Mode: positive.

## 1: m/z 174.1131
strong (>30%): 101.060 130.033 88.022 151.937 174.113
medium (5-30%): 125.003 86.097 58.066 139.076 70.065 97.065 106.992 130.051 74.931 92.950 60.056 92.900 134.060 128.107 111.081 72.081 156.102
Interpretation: Ion formula probably C8H16NO3+. A better scan would help confirm this. Retention 98 s.

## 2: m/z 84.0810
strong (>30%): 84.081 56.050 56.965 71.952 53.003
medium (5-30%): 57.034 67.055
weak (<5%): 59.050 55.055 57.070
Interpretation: Composition C5H10N+; not identified further. Retention 99 s.

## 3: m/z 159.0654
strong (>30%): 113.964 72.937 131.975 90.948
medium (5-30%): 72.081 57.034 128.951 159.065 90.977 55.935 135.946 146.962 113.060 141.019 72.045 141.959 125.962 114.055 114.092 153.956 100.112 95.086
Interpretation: Ion formula probably C7H11O4+. A better scan would help confirm this. Much of the strong signal is not assigned to this ion. Retention 100 s.

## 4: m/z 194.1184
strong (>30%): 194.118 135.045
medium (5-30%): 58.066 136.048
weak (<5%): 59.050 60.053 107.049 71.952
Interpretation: Ion formula probably C11H16NO2+. Retention 100 s.
Annotated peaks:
- 58.066 C3H8N+
- 59.050 C3H7O+
- 107.049 C7H7O+
- 135.045 C8H7O2+
- 194.118 C11H16NO2+ (precursor)
Structure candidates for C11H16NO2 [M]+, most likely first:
- (3-carboxyphenyl)methyl-trimethylazanium, C[N+](C)(C)Cc1cccc(C(=O)O)c1, p=0.28
- (4-carboxyphenyl)methyl-trimethylazanium, C[N+](C)(C)Cc1ccc(C(=O)O)cc1, p=0.05
- other, p=0.67

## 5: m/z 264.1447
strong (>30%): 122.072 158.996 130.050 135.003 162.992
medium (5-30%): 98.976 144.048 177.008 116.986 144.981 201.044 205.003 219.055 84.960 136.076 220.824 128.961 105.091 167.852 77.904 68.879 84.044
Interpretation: Ion formula probably C11H22NO6+. The call may need more than this one scan. Much of the strong signal is not assigned to this ion. Retention 100 s.

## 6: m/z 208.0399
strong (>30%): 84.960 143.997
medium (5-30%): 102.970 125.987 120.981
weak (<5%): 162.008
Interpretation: Likely calcium adduct ion: CaC7H10N3O2+. Retention 102 s.

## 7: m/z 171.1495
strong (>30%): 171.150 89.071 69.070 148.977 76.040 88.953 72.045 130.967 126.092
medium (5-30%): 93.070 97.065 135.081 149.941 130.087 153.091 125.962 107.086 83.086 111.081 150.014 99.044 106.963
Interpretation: C9H19N2O+; most likely C9H18N2O as [M+H]+. No structure assigned. Retention 104 s.

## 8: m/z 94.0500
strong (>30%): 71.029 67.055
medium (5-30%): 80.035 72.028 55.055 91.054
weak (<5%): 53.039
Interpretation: No annotation. Retention 104 s.

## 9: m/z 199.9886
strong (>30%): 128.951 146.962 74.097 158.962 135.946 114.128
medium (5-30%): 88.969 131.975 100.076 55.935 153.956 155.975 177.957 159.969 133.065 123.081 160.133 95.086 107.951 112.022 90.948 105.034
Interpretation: Reads as inorganic or metal-containing ion. Retention 106 s.

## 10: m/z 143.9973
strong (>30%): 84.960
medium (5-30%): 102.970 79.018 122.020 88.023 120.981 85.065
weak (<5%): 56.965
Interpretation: Low-mass fragments fit 79.018 C5H3O+. Retention 107 s.

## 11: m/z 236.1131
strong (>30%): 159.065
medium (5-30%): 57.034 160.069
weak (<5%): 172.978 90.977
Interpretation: [M+NH4]+ of C9H14O6; best candidate, uncertain: triacetin, CC(=O)OCC(COC(C)=O)OC(C)=O. Retention 109 s.
Annotated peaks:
- 57.034 C3H5O+
- 159.065 C7H11O4+
Structure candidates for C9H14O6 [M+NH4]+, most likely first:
- triacetin, CC(=O)OCC(COC(C)=O)OC(C)=O, p=0.56
- other, p=0.44

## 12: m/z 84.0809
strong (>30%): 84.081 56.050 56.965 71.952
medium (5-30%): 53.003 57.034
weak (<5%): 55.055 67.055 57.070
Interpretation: Composition C5H10N+; not identified further. Retention 110 s.

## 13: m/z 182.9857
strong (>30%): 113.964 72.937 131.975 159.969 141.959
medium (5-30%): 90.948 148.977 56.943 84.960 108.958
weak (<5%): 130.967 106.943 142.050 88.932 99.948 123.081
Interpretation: Reads as inorganic or metal-containing ion. Retention 110 s.

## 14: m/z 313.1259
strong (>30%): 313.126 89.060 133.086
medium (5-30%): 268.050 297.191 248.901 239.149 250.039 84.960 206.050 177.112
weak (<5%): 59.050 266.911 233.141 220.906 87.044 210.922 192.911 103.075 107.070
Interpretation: Ion formula probably C13H22NaO7+. Retention 110 s.
Annotated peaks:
- 59.050 C3H7O+
- 87.044 C4H7O2+
- 89.060 C4H9O2+
- 133.086 C6H13O3+
- 177.112 C8H17O4+
- 313.126 C13H22NaO7+ (precursor)

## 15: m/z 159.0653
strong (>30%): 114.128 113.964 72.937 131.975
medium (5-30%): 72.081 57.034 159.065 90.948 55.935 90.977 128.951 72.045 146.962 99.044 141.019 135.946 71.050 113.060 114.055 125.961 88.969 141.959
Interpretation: Composition C7H11O4+; not identified further. May be an in-source fragment. Much of the strong signal is not assigned to this ion. Retention 113 s.

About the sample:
Source: Mus musculus
MS platform: Q Exactive
Study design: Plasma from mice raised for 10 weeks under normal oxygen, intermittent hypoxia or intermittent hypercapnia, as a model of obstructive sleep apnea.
This injection: time: 10 weeks; material: blood plasma
Dataset: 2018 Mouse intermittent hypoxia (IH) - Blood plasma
